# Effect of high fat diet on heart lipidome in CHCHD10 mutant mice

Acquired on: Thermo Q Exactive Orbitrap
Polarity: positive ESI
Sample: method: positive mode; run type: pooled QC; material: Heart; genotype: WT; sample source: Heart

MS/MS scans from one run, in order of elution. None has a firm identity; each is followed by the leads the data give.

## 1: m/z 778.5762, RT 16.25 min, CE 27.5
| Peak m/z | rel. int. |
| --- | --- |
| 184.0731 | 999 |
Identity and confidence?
Ion formula probably C45H81NO7P+. (p = 0.81)

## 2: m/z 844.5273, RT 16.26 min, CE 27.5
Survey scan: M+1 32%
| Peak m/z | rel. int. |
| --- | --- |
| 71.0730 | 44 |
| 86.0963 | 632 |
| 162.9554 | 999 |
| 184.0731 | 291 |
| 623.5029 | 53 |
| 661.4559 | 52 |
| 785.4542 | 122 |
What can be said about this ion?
Losses from the precursor: C3H9N to 785.4542. Low-mass fragments fit 86.0963 C5H12N+. No confident formula. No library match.

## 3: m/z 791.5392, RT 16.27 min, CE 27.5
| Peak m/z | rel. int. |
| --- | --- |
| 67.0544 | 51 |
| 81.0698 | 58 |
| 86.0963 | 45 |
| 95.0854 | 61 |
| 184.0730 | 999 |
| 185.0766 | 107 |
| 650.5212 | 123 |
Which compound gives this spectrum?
Ion formula probably C45H77NO8P+. What was isolated is the M+1 isotope of that ion. (p = 0.82) The spectrum may be mixed.

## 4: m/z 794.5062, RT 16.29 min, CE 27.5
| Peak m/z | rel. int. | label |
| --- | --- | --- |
| 86.0963 | 41 | C5H12N+ |
| 120.9659 | 67 |  |
| 164.0079 | 70 |  |
| 184.0730 | 999 |  |
| 185.0765 | 41 |  |
| 653.4875 | 61 |  |
Annotation?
Ion formula probably C42H78KNO8P+. This ion alone may not settle the call. (p = 0.75) The spectrum may be mixed.

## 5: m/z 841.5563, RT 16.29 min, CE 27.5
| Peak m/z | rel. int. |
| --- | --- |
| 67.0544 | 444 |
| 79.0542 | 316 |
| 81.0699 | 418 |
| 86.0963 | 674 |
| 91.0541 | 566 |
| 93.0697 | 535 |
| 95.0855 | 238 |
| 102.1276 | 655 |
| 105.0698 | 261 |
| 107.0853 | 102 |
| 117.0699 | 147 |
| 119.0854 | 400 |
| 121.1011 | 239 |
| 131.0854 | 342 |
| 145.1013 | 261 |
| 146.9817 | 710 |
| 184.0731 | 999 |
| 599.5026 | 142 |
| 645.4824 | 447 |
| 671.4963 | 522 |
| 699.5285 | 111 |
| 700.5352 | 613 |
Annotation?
Ion formula probably C49H79NO8P+. What was isolated is the M+1 isotope of that ion. (p = 0.79)

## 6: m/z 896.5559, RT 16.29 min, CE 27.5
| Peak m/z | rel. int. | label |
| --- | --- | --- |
| 57.0703 | 74 | C4H9+ |
| 67.0544 | 118 | C5H7+ |
| 71.0855 | 165 | C5H11+ |
| 79.0542 | 126 | C6H7+ |
| 81.0699 | 68 | C6H9+ |
| 83.0854 | 72 | C6H11+ |
| 85.1009 | 62 | C6H13+ |
| 86.0963 | 195 | C5H12N+ |
| 91.0542 | 163 | C7H7+ |
| 93.0698 | 138 | C7H9+ |
| 95.0852 | 231 | C7H11+ |
| 109.1013 | 126 | C8H13+ |
| 117.0695 | 72 | C9H9+ |
| 119.0852 | 66 | C9H11+ |
| 131.0856 | 119 | C10H11+ |
| 146.9816 | 171 |  |
| 158.0809 | 125 | C7H12NO3+ |
| 176.0916 | 128 | C7H14NO4+ |
| 184.0728 | 144 |  |
| 220.0363 | 281 |  |
| 623.5015 | 999 |  |
| 645.4859 | 344 |  |
What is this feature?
Probably PC 42:8, C50H84NO8P, as [M+K]+. This ion alone may not settle the call. (p = 0.82)

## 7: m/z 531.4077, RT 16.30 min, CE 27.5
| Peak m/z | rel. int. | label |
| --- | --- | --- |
| 57.0703 | 192 | C4H9+ |
| 69.0699 | 50 | C5H9+ |
| 71.0856 | 236 | C5H11+ |
| 73.0284 | 194 | C3H5O2+ |
| 83.0854 | 42 | C6H11+ |
| 85.1011 | 192 | C6H13+ |
| 97.1012 | 102 | C7H13+ |
| 99.1167 | 43 | C7H15+ |
| 105.0004 | 999 | C3H5O2S+ |
| 111.1166 | 49 | C8H15+ |
| 123.0109 | 92 | C3H7O3S+ |
Identity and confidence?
[M+H]+ of C30H58O5S; probably CCCCCCCCCCCCOC(=O)CCSCCC(=O)OCCCCCCC(O)CCCCC or a near isomer. Likely class: Carboxylic acids and derivatives. (p = 0.86).
Structure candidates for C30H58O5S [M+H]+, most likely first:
30% Didodecyl 3,3'-sulphinylbispropionate, CCCCCCCCCCCCOC(=O)CC[S+]([O-])CCC(=O)OCCCCCCCCCCCC
5% CCCCCCCCCCCCOC(=O)CCSCCC(=O)OCCCCCCC(O)CCCCC
4% CCCCCCCCCCCCOC(=O)CCSCC(O)C(=O)OCCCCCCCCCCCC
3% CC(C)CCCCCCCCCOC(=O)CC[S+]([O-])CCC(=O)OCCCCCCCCCC(C)C (in silico)
3% CCCCCCCCCCCCOC(=O)CCSCCC(=O)OCCCCCCCCCCCCO (in silico)
55% none of these

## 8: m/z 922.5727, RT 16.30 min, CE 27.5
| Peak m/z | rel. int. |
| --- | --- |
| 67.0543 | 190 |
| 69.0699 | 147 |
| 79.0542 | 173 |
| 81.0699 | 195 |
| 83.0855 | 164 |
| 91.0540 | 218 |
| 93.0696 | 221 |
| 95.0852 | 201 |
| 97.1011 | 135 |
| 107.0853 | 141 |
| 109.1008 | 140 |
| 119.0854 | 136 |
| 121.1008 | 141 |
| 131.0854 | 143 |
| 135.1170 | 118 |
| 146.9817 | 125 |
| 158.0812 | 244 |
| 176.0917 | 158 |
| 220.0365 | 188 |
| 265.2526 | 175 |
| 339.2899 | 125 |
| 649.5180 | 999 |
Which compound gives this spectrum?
Low-mass fragments fit 158.0812 C7H12NO3+, 135.1170 C10H15+, 131.0854 C10H11+, 121.1008 C9H13+, 119.0854 C9H11+, 109.1008 C8H13+, 107.0853 C8H11+, 97.1011 C7H13+, 95.0852 C7H11+, 93.0696 C7H9+, 91.0540 C7H7+, 83.0855 C6H11+, 81.0699 C6H9+, 79.0542 C6H7+, 69.0699 C5H9+, 67.0543 C5H7+. Commonly read as 91.0540 (benzyl or tropylium), though other structures fit. No confident formula. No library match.

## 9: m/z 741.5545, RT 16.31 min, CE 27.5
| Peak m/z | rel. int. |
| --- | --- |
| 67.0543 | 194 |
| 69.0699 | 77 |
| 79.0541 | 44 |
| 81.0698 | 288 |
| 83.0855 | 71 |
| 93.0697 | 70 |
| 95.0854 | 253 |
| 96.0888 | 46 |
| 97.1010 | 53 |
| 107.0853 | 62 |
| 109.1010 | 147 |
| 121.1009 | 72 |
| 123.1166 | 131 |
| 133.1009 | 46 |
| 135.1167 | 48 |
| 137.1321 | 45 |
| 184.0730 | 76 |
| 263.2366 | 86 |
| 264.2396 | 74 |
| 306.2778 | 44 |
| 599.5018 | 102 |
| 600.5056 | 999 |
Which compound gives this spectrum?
Low-mass fragments fit 123.1166 C9H15+, 121.1009 C9H13+, 109.1010 C8H13+, 107.0853 C8H11+, 97.1010 C7H13+, 95.0854 C7H11+, 93.0697 C7H9+, 83.0855 C6H11+, 81.0698 C6H9+, 69.0699 C5H9+, 67.0543 C5H7+. Tentative formulas, best first: C41H78N2O7P+ (score 0.16, explains 93%). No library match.

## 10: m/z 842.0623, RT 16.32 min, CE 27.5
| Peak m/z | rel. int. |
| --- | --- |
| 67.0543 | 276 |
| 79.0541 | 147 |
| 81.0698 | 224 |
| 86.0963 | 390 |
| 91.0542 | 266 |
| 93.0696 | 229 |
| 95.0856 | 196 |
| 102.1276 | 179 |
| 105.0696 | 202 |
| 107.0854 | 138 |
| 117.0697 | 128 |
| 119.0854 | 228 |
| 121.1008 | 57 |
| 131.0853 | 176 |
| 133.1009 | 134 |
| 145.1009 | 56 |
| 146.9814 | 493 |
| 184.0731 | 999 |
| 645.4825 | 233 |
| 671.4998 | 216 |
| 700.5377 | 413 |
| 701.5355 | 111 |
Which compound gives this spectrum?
Low-mass fragments fit 145.1009 C11H13+, 133.1009 C10H13+, 131.0853 C10H11+, 121.1008 C9H13+, 119.0854 C9H11+, 117.0697 C9H9+, 107.0854 C8H11+, 105.0696 C8H9+, 102.1276 C6H16N+, 95.0856 C7H11+, 93.0696 C7H9+, 91.0542 C7H7+, 86.0963 C5H12N+, 81.0698 C6H9+, 79.0541 C6H7+, 67.0543 C5H7+. Commonly read as 91.0542 (benzyl or tropylium), though other structures fit. No confident formula. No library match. The spectrum may be mixed.

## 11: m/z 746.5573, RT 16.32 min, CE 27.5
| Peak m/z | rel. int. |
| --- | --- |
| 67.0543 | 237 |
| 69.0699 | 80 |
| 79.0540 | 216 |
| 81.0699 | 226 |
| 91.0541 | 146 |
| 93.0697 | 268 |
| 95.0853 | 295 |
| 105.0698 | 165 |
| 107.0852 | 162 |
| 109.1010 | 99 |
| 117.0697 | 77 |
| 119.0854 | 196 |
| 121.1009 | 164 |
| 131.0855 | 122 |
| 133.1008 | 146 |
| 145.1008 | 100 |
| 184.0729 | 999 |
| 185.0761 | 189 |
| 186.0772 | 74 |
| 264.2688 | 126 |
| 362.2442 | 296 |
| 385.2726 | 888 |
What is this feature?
Low-mass fragments fit 145.1008 C11H13+, 133.1008 C10H13+, 131.0855 C10H11+, 121.1009 C9H13+, 119.0854 C9H11+, 117.0697 C9H9+, 109.1010 C8H13+, 107.0852 C8H11+, 105.0698 C8H9+, 95.0853 C7H11+, 93.0697 C7H9+, 91.0541 C7H7+, 81.0699 C6H9+, 79.0540 C6H7+, 69.0699 C5H9+, 67.0543 C5H7+. No confident formula. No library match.

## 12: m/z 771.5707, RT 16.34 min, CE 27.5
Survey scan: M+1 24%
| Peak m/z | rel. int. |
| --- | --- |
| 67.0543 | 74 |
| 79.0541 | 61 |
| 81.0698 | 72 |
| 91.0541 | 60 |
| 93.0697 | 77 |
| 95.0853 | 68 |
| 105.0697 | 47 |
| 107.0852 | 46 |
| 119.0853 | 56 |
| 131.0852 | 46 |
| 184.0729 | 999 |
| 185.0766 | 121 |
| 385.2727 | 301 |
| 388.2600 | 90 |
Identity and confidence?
The ion is C43H81NO8P+. Likely class: Glycerophospholipids. What was isolated is the M+1 isotope of that ion. (p = 0.97)

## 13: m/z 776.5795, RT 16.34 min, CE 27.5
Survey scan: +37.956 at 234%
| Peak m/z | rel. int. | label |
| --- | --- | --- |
| 86.0962 | 48 | C5H12N+ |
| 184.0729 | 999 |  |
| 635.5020 | 62 | C35H72O7P+ |
What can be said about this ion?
Likely formula C42H82NO9P ([M+H]+, ion C42H83NO9P+). Likely class: Glycerophospholipids. (p = 0.83)

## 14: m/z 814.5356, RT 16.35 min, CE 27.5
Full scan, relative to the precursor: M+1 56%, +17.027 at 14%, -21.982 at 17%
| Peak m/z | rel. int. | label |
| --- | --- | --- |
| 67.0543 | 449 | C5H7+ |
| 79.0542 | 374 | C6H7+ |
| 81.0698 | 486 | C6H9+ |
| 91.0541 | 356 | C7H7+ |
| 93.0698 | 647 | C7H9+ |
| 95.0854 | 441 | C7H11+ |
| 105.0698 | 321 | C8H9+ |
| 107.0853 | 356 | C8H11+ |
| 109.1010 | 216 | C8H13+ |
| 117.0697 | 180 | C9H9+ |
| 119.0854 | 312 | C9H11+ |
| 121.1009 | 316 | C9H13+ |
| 131.0853 | 381 | C10H11+ |
| 133.1010 | 193 | C10H13+ |
| 135.1166 | 186 | C10H15+ |
| 145.1009 | 209 | C11H13+ |
| 159.1171 | 175 | C12H15+ |
| 184.0730 | 999 |  |
| 205.1943 | 141 | C15H25+ |
| 354.2790 | 147 | C24H36NO+ |
| 385.2729 | 506 | C25H37O3+ |
| 673.5173 | 705 | C40H74KO5+ |
What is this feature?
Ion formula probably C42H82KNO9P+. Likely class: Glycerophospholipids. This ion alone may not settle the call. (p = 0.89)

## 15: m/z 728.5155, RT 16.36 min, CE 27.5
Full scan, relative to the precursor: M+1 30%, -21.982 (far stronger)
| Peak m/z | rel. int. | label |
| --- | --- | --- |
| 86.0963 | 290 | C5H12N+ |
| 146.9815 | 999 | C2H5NaO4P+ |
| 164.9920 | 43 | C2H7NaO5P+ |
| 523.4709 | 256 |  |
| 545.4505 | 330 |  |
| 669.4412 | 94 |  |
| 728.5198 | 44 | C38H76NNaO8P+ precursor |
Which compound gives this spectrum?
Likely formula C38H76NO8P ([M+Na]+, ion C38H76NNaO8P+). Likely class: Glycerophospholipids. (p = 0.92)
